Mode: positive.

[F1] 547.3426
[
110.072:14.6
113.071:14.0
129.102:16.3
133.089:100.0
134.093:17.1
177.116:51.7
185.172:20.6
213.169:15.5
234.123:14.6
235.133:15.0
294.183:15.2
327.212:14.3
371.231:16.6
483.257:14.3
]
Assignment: By mass alone: 113.071 C5H9N2O+. Formula: undetermined. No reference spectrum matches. Retention time: 3.8 min.

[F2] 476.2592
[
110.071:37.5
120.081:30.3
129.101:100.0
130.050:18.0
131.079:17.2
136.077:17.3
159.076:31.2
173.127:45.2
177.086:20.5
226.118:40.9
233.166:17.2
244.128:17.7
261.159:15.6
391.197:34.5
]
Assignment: By mass alone: 120.081 C8H10N+. Formula: undetermined. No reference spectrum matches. Retention time: 4.1 min.

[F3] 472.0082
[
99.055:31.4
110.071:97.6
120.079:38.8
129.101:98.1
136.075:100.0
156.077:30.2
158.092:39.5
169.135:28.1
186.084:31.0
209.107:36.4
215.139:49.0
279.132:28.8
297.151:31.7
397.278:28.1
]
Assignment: By mass alone: 99.055 C4H7N2O+. Formula: undetermined. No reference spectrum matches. Retention time: 4.1 min.

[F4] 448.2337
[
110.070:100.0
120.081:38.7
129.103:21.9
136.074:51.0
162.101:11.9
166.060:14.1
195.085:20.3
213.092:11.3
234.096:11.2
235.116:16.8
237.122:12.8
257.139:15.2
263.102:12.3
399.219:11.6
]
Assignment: By mass alone: 129.103 C6H13N2O+, 120.081 C8H10N+. Formula: undetermined. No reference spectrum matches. Retention time: 3.9 min.

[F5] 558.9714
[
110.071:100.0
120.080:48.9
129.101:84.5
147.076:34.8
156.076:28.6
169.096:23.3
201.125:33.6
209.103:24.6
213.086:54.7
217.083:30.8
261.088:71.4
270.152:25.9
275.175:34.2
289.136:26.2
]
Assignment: By mass alone: 120.080 C8H10N+. Formula: undetermined. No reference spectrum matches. Retention time: 4.5 min.

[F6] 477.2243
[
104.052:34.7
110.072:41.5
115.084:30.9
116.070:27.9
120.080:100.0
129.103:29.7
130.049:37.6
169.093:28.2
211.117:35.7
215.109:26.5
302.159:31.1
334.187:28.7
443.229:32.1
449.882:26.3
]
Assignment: By mass alone: 129.103 C6H13N2O+, 120.080 C8H10N+, 116.070 C5H10NO2+. Formula: undetermined. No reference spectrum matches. Retention time: 4.0 min.

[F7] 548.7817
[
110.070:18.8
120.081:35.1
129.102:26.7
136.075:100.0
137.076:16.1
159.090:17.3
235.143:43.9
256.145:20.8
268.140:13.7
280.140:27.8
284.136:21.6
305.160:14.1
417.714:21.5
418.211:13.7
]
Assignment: By mass alone: 120.081 C8H10N+. Formula: undetermined. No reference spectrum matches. Retention time: 4.5 min.

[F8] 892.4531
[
136.074:23.2
159.091:19.2 C10H11N2+
248.124:17.2
256.144:25.6 C15H18N3O+
284.140:38.7
385.184:12.8
434.200:16.1
459.260:14.8
513.239:16.1
531.257:100.0
532.260:29.4
694.320:18.1
746.375:17.3
892.445:20.2 precursor
]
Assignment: Likely CC(C)C(N)C(=O)NC(C(=O)NC(Cc1ccc(O)cc1)C(=O)N1CCCC1C(=O)NC(Cc1c[nH]c2ccccc12)C(=O)NC(C(=O)NC(CCC(N)=O)C(=O)O)C(C)O)C(C)C or a close isomer (C44H61N9O11, [M+H]+). (p = 0.72). Retention time: 4.4 min.
Structure candidates for C44H61N9O11 [M+H]+, most likely first: CC(C)C(N)C(=O)NC(C(=O)NC(Cc1ccc(O)cc1)C(=O)N1CCCC1C(=O)NC(Cc1c[nH]c2ccccc12)C(=O)NC(C(=O)NC(CCC(N)=O)C(=O)O)C(C)O)C(C)C, p=0.72; something else, p=0.28

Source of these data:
Species: Homo sapiens
MS platform: maXis
Sample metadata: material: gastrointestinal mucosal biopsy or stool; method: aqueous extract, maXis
Data set: Human dataset
Tags: Human, Gastrointestinal tract
Accession: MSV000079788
